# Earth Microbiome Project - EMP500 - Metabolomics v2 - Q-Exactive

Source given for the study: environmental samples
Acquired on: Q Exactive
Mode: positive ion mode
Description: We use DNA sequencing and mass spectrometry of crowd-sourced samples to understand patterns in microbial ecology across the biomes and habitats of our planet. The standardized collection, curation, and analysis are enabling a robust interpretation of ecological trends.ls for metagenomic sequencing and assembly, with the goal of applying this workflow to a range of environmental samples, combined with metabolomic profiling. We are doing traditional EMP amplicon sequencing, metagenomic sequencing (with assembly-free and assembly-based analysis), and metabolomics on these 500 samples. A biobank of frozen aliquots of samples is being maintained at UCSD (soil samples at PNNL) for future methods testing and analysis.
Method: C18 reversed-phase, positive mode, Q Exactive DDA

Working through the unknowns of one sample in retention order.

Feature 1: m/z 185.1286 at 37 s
126.091 100 C7H12NO+
86.097 48 C5H12N+
125.107 23 C7H13N2+
185.128 17 precursor
143.118 13 C7H15N2O+
98.060 8 C5H8NO+
72.081 8 C4H10N+
100.076 7 C5H10NO+
93.070 5 C7H9+
121.101 4
-> Likely formula C9H16N2O2 ([M+H]+, ion C9H17N2O2+). Confidence 0.80.
Ranked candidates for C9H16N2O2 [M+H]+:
N-[3-(2-oxopyrrolidin-1-yl)propyl]acetamide, CC(=O)NCCCN1CCCC1=O 0.25
N-(4-acetamidobutyl)prop-2-enamide, C=CC(=O)NCCCCNC(C)=O (in silico) 0.03
none of these 0.72

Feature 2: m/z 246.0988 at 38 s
246.099 100 precursor
217.072 50 C10H9N4O2+
187.050 46 C10H7N2O2+
203.093 38 C10H11N4O+
229.072 38 C11H9N4O2+
193.061 26
166.086 17
212.092 13
86.097 12
141.102 12
87.055 10 C3H7N2O+
187.108 10
176.082 8 C9H10N3O+
133.076 8 C8H9N2+
158.071 8 C9H8N3+
159.056 8 C9H7N2O+
186.066 7 C10H8N3O+
132.102 6
-> Tentatively N=C1NC(=O)C(=C2CCNC(=O)c3[nH]ccc32)N1 (C11H11N5O2, [M+H]+). Confidence 0.56.
Ranked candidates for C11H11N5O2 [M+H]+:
N=C1NC(=O)C(=C2CCNC(=O)c3[nH]ccc32)N1 0.56
NC1=NC(=C2CNC(=O)c3[nH]ccc3C2)C(=O)N1 0.06
none of these 0.38

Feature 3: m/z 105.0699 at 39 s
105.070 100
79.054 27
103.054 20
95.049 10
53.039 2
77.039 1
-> Ion formula C8H9+; adduct and structure open.

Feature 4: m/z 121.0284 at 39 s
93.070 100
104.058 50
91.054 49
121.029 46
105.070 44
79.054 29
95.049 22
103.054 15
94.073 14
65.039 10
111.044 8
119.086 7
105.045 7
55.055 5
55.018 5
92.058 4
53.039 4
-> Ion formula C7H5O2+; adduct and structure open.

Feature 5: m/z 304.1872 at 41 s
86.097 100 C5H12N+
173.128 79 C8H17N2O2+
72.081 50 C4H10N+
173.092 45 C7H13N2O3+
74.060 40 C3H8NO+
191.103 31 C7H15N2O4+
187.144 25 C9H19N2O2+
159.113 24 C7H15N2O2+
201.124 23 C9H17N2O3+
215.139 21 C10H19N2O3+
134.081 16 C5H12NO3+
128.107 15 C7H14NO+
286.177 14 C13H24N3O4+
116.071 13 C5H10NO2+
142.123 13 C8H16NO+
205.118 12 C8H17N2O4+
101.071 11 C4H9N2O+
104.071 10 C4H10NO2+
-> Tentatively Ile-Thr-Ala, CCC(C)C(N)C(=O)NC(C(=O)NC(C)C(=O)O)C(C)O or a related isomer (C13H25N3O5, [M+H]+). This scan alone may not settle the call. Confidence 0.51.
Ranked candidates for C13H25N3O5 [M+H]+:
Ile-Thr-Ala, CCC(C)C(N)C(=O)NC(C(=O)NC(C)C(=O)O)C(C)O 0.36
Leu-Thr-Ala, CC(C)CC(N)C(=O)NC(C(=O)NC(C)C(=O)O)C(C)O 0.05
none of these 0.59

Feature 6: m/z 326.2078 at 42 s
70.065 100 C4H8N+
213.123 96 C10H17N2O3+
183.149 34 C10H19N2O+
211.144 32 C11H19N2O2+
86.097 24 C5H12N+
116.071 23 C5H10NO2+
326.207 8 precursor
98.060 6 C5H8NO+
126.055 5 C6H8NO2+
110.071 4
-> Tentatively Ile-Pro-Pro, CCC(C)C(N)C(=O)N1CCCC1C(=O)N1CCCC1C(=O)O or a related isomer (C16H27N3O4, [M+H]+). Confidence 0.57.
Ranked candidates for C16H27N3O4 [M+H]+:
Ile-Pro-Pro, CCC(C)C(N)C(=O)N1CCCC1C(=O)N1CCCC1C(=O)O 0.57
Leu-Pro-Pro, CC(C)CC(N)C(=O)N1CCCC1C(=O)N1CCCC1C(=O)O 0.13
none of these 0.30

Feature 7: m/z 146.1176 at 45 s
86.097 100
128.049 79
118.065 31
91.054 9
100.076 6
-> Ion formula C7H16NO2+; adduct and structure open. This scan alone may not settle the call.

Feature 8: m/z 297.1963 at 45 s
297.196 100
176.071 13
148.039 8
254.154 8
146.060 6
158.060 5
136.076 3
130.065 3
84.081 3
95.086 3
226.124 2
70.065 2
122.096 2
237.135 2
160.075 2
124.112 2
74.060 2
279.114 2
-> Fragments with one fitting formula: 136.076 C8H10NO+, 130.065 C9H8N+, 124.112 C8H14N+, 122.096 C8H12N+, 95.086 C7H11+, 84.081 C5H10N+, 74.060 C3H8NO+, 70.065 C4H8N+. Commonly read as 136.076 (tyrosine immonium), 130.065 (indole methylene), 84.081 (lysine or pipecolate immonium), though other structures fit.

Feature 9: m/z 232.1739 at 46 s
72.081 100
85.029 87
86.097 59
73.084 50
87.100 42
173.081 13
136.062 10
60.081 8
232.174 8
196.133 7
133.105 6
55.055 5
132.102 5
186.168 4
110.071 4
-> Tentatively H-Ile-Val-OH, CCC(C)C(N)C(=O)NC(C(=O)O)C(C)C or a related isomer (C11H22N2O3, [M+H]+). Likely class: Carboxylic acids and derivatives. The selected precursor is its M+1 isotope peak. Confidence 0.60.

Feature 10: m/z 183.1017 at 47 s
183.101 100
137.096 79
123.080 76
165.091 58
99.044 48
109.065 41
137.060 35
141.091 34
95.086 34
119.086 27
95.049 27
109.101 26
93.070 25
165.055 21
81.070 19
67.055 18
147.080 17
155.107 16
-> Mass differences fit H2O to 165.091, CH2O2 to 137.096, C2H6O to 137.060, C2H4O2 to 123.080. Fragments with one fitting formula: 165.091 C10H13O2+, 155.107 C9H15O2+, 141.091 C8H13O2+, 137.096 C9H13O+, 137.060 C8H9O2+, 123.080 C8H11O+, 119.086 C9H11+, 109.101 C8H13+, 109.065 C7H9O+, 99.044 C5H7O2+, 95.086 C7H11+, 95.049 C6H7O+, 93.070 C7H9+, 81.070 C6H9+, 67.055 C5H7+.

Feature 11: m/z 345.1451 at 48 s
345.145 100 precursor
136.076 71 C8H10NO+
129.102 29 C6H13N2O+
313.118 28 C17H17N2O4+
84.081 19 C5H10N+
295.165 5
86.096 5 C5H12N+
119.049 5 C8H7O+
327.171 4
311.139 4
137.084 4
160.076 4 C10H10NO+
182.081 3 C9H12NO3+
72.081 3 C4H10N+
285.123 3 C16H17N2O3+
91.054 3 C7H7+
327.133 3
197.164 3
-> Tentative composition C18H21N2O5+. Confidence 0.77.

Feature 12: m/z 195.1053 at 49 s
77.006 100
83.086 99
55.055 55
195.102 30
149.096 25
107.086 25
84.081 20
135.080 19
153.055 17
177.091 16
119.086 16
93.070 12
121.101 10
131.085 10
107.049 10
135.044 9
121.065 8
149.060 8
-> Not annotated.

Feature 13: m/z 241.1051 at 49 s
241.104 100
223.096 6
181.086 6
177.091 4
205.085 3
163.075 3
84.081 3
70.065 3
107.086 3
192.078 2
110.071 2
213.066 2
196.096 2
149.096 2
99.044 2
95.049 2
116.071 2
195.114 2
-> Fragments with one fitting formula: 149.096 C10H13O+, 116.071 C5H10NO2+, 110.071 C5H8N3+, 107.086 C8H11+, 99.044 C5H7O2+, 95.049 C6H7O+, 84.081 C5H10N+, 70.065 C4H8N+. Commonly read as 110.071 (histidine immonium), 84.081 (lysine or pipecolate immonium), 70.065 (proline immonium), though other structures fit.

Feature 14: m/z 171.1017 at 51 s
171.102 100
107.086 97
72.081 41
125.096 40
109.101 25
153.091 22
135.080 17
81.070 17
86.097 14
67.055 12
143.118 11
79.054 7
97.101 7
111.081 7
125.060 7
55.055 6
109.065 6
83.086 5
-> Mass differences fit H2O to 153.091, 2 H2O to 135.080, CH2O2 to 125.096, CH2O2 + H2O to 107.086. Fragments with one fitting formula: 125.096 C8H13O+, 125.060 C7H9O2+, 111.081 C7H11O+, 109.101 C8H13+, 109.065 C7H9O+, 107.086 C8H11+, 97.101 C7H13+, 83.086 C6H11+, 81.070 C6H9+, 79.054 C6H7+, 67.055 C5H7+, 55.055 C4H7+.

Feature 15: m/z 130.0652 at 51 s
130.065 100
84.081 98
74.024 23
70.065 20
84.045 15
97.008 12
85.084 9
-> Ion formula C9H8N+; adduct and structure open. This scan alone may not settle the call.
